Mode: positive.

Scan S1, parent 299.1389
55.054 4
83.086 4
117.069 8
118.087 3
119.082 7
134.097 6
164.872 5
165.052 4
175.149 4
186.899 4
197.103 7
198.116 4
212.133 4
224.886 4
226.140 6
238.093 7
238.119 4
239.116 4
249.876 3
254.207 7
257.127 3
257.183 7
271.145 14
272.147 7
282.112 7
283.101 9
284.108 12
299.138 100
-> Ion formula probably C17H19N2O3+.

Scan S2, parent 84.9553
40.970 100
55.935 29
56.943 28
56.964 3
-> Likely inorganic or metal-containing ion.

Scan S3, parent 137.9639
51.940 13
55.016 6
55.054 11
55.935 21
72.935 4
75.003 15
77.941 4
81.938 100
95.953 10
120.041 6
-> Likely inorganic or metal-containing ion.

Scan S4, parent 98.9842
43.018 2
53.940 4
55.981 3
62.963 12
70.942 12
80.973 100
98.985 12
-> Likely inorganic or metal-containing ion.

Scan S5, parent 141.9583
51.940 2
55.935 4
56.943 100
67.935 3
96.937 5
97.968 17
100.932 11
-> Likely inorganic or metal-containing ion.

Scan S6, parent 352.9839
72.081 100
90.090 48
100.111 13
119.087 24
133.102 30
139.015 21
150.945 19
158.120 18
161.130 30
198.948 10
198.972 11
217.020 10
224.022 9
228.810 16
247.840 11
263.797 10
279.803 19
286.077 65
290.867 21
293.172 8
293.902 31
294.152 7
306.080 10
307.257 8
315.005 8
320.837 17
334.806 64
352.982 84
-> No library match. No confident formula. Low-mass fragments fit 100.111 C6H14N+, 90.090 C4H12NO+, 72.081 C4H10N+.

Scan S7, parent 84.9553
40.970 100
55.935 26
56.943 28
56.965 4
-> Likely inorganic or metal-containing ion.

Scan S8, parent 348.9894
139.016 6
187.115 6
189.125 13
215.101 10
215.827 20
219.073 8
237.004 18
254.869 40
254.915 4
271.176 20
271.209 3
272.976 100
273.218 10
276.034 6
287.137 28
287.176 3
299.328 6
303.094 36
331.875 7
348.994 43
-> Ion formula probably C9H18Cl3NaO4P+. The call may need more than this one scan.

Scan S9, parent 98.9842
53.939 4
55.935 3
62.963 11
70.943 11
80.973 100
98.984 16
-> Likely inorganic or metal-containing ion.

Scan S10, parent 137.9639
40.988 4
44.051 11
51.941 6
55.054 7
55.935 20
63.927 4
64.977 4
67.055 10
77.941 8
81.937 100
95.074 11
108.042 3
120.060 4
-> Likely inorganic or metal-containing ion.

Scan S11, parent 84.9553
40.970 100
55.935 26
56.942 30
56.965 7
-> Likely inorganic or metal-containing ion.

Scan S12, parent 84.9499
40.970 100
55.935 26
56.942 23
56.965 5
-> Likely inorganic or metal-containing ion.

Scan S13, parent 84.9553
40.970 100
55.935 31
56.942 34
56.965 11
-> Likely inorganic or metal-containing ion.

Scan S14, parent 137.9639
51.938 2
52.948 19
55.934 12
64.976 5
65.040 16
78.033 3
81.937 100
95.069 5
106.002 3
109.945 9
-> Likely inorganic or metal-containing ion.

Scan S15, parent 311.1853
57.070 21 C4H9+
111.045 5
153.054 11 C8H9O3+
163.111 2
181.048 7
181.120 2
183.010 2
209.117 100 C12H17O3+
210.119 2
219.100 2
237.111 56 C13H17O4+ (loss of C4H10O)
-> C17H27O5+; most likely C17H26O5 as [M+H]+. No structure assigned.

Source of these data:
Sample origin: Homo sapiens
MS platform: 6545 Q-TOF LC/MS
Study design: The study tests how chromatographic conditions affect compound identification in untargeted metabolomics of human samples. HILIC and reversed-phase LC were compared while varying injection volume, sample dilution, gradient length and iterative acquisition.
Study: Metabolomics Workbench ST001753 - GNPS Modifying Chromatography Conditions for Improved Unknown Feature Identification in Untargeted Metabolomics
